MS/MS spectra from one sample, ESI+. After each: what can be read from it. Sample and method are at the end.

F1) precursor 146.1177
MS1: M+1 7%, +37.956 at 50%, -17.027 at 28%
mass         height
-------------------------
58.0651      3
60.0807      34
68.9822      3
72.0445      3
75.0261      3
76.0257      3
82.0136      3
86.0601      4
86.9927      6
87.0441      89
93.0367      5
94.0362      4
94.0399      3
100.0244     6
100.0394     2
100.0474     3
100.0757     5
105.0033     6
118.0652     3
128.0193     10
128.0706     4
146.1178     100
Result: Best ion formula, uncertain: C7H16NO2+. This spectrum alone may not be enough to confirm it. Retention time: 69 s. CE 35.
Ranked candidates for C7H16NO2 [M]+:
  Acetylcholine, CC(=O)OCC[N+](C)(C)C, p=26%
  none of these, p=74%
Annotated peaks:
  60.0807 = C3H10N+ (loss of C4H6O2)
  86.0601 = C4H8NO+ (loss of C3H8O)
  87.0441 = C4H7O2+ (loss of C3H9N)
  100.0757 = C5H10NO+ (loss of C2H6O)
  146.1178 = precursor

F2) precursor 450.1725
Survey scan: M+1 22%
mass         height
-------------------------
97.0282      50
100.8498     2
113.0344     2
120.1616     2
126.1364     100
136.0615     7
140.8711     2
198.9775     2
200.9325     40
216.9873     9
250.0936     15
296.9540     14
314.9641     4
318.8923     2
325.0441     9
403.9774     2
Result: Small ions: 136.0615 C5H6N5+, 97.0282 C5H5O2+. Formula: undetermined. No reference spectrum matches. Retention time: 90 s. CE 35.

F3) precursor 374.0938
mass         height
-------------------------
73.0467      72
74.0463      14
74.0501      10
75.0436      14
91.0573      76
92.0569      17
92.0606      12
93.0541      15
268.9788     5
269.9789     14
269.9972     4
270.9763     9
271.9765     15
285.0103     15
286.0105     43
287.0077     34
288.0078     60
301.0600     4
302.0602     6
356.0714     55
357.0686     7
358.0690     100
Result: Small ions: 93.0541 C3H9O3+, 75.0436 C3H7O2+. Formula: undetermined. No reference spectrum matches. Retention time: 118 s. CE 35.

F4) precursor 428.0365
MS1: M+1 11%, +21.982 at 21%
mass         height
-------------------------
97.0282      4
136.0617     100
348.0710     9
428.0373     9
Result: [M+H]+ of C10H15N5O10P2; probably Adenosine 5'-diphosphate, Nc1ncnc2c1ncn2C1OC(COP(=O)(O)OP(=O)(O)O)C(O)C1O or a near isomer. Likely class: Purine nucleotides. Retention time: 85 s. CE 35.
Ranked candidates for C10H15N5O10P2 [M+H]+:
  Adenosine 5'-diphosphate, Nc1ncnc2c1ncn2C1OC(COP(=O)(O)OP(=O)(O)O)C(O)C1O, p=35%
  Adenosine 3',5'-diphosphate, Nc1ncnc2c1ncn2C1OC(COP(=O)(O)O)C(OP(=O)(O)O)C1O, p=5%
  none of these, p=60%
Annotated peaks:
  136.0617 = C5H6N5+
  348.0710 = C10H15N5O7P+ (loss of HPO3)
  428.0373 = precursor

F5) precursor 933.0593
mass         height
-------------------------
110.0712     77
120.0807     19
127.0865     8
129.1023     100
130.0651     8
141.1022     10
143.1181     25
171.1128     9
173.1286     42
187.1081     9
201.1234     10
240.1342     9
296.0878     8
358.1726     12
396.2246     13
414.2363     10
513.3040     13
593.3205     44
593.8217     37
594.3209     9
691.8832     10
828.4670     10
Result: Small ions: 173.1286 C8H17N2O2+, 171.1128 C8H15N2O2+, 143.1181 C7H15N2O+, 141.1022 C7H13N2O+, 130.0651 C9H8N+, 129.1023 C6H13N2O+, 127.0865 C6H11N2O+, 120.0807 C8H10N+, 110.0712 C5H8N3+. Often a marker: 120.0807 (phenylalanine immonium), 110.0712 (histidine immonium); isomers are possible. Formula: undetermined. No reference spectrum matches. The spectrum may be mixed. Retention time: 320 s. CE 35.

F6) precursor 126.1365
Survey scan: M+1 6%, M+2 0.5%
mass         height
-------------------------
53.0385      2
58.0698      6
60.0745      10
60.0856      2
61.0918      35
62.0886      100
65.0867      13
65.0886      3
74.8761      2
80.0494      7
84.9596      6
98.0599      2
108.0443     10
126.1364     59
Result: Formula: undetermined. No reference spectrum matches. Retention time: 93 s. CE 35.

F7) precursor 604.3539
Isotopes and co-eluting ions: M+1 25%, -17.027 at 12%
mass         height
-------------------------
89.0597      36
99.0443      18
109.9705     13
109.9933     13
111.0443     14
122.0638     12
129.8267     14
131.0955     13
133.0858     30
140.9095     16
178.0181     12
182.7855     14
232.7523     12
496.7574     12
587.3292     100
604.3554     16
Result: Small ions: 133.0858 C6H13O3+, 111.0443 C6H7O2+, 99.0443 C5H7O2+, 89.0597 C4H9O2+. Often a marker: 133.0858 (polyethylene glycol unit), 89.0597 (polyethylene glycol unit); isomers are possible. Formula: undetermined. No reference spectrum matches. Retention time: 310 s. CE 35.

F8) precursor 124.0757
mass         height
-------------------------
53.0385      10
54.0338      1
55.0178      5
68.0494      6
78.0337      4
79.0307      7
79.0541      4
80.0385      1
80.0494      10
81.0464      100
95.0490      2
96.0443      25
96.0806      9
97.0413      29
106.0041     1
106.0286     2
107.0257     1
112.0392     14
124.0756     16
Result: Likely formula C7H9NO ([M+H]+, ion C7H10NO+). The spectrum may be mixed. Retention time: 195 s. CE 35.

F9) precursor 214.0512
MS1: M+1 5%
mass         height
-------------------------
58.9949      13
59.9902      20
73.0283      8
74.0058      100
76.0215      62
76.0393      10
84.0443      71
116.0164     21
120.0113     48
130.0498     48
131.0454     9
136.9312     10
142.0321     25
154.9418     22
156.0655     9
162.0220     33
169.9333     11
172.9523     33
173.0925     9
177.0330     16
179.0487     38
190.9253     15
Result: Small ions: 130.0498 C5H8NO3+, 84.0443 C4H6NO+, 76.0393 C2H6NO2+, 73.0283 C3H5O2+. Often a marker: 84.0443 (glutamate or glutamine fragment); isomers are possible. Formula: undetermined. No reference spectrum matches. Retention time: 71 s. CE 35.

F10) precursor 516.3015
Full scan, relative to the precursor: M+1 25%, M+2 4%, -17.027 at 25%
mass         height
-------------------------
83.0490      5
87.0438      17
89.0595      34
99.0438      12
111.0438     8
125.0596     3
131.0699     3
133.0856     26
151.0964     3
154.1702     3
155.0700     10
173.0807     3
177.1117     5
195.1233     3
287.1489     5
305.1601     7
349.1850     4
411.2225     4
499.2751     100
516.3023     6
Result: Likely formula C22H42O12 ([M+NH4]+, ion C22H46NO12+). Retention time: 300 s. CE 35.
Ranked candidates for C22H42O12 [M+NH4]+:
  OCCOCCOCCOCCOC1COC2C(OCCOCCOCCOCCO)COC12, p=35%
  O=C(CCCCC(=O)OCCOCCOCCOCCO)OCCOCCOCCOCCO, p=16%
  none of these, p=49%
Annotated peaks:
  83.0490 = C5H7O+
  87.0438 = C4H7O2+
  89.0595 = C4H9O2+
  99.0438 = C5H7O2+
  111.0438 = C6H7O2+
  133.0856 = C6H13O3+
  155.0700 = C8H11O3+
  177.1117 = C8H17O4+
  499.2751 = C22H43O12+ (loss of NH3)
  516.3023 = precursor

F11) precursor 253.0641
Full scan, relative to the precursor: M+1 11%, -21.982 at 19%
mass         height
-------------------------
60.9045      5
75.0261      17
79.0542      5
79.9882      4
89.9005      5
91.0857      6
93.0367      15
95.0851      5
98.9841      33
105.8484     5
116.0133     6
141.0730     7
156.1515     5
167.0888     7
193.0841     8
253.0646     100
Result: Small ions: 95.0851 C7H11+, 79.0542 C6H7+. Formula: undetermined. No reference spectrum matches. Retention time: 336 s. CE 35.

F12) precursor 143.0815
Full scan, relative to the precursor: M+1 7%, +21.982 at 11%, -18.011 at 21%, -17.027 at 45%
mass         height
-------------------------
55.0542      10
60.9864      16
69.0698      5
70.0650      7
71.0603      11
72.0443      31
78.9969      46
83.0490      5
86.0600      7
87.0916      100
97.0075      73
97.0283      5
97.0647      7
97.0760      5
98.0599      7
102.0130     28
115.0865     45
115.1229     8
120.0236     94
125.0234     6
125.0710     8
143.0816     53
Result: Ion formula C6H11N2O2+; adduct and structure open. Retention time: 241 s. CE 35.

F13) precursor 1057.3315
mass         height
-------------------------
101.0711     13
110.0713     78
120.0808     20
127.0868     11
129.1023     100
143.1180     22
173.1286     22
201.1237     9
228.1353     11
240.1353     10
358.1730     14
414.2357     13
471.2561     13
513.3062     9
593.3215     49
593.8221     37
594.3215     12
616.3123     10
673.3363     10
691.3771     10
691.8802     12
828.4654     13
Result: Small ions: 173.1286 C8H17N2O2+, 143.1180 C7H15N2O+, 129.1023 C6H13N2O+, 127.0868 C6H11N2O+, 120.0808 C8H10N+, 110.0713 C5H8N3+, 101.0711 C4H9N2O+. Often a marker: 120.0808 (phenylalanine immonium), 110.0713 (histidine immonium); isomers are possible. Formula: undetermined. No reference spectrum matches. The spectrum may be mixed. Retention time: 320 s. CE 35.

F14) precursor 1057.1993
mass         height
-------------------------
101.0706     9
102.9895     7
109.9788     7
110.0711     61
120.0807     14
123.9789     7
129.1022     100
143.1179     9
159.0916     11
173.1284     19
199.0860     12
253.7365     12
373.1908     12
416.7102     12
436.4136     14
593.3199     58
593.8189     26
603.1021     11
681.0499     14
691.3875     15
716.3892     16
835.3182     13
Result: Small ions: 173.1284 C8H17N2O2+, 159.0916 C10H11N2+, 143.1179 C7H15N2O+, 129.1022 C6H13N2O+, 120.0807 C8H10N+, 110.0711 C5H8N3+, 101.0706 C4H9N2O+. Often a marker: 110.0711 (histidine immonium); isomers are possible. Formula: undetermined. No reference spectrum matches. The spectrum may be mixed. Retention time: 322 s. CE 35.

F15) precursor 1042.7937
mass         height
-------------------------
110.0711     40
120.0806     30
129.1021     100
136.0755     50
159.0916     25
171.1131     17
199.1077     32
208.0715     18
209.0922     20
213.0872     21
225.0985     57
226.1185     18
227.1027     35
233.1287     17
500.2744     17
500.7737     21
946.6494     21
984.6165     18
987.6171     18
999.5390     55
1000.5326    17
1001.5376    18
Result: Small ions: 171.1131 C8H15N2O2+, 159.0916 C10H11N2+, 136.0755 C8H10NO+, 129.1021 C6H13N2O+, 120.0806 C8H10N+, 110.0711 C5H8N3+. Often a marker: 159.0916 (tryptophan immonium), 136.0755 (tyrosine immonium), 120.0806 (phenylalanine immonium); isomers are possible. Formula: undetermined. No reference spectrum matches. The spectrum may be mixed. Retention time: 352 s. CE 35.

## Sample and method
Organism: Homo sapiens
Instrument: Thermo Orbitrap Fusion Lumos Tribrid
Clinical group: leukemia
Material: pre-infusion CD19 CAR-T cells
Method: reversed-phase positive mode
This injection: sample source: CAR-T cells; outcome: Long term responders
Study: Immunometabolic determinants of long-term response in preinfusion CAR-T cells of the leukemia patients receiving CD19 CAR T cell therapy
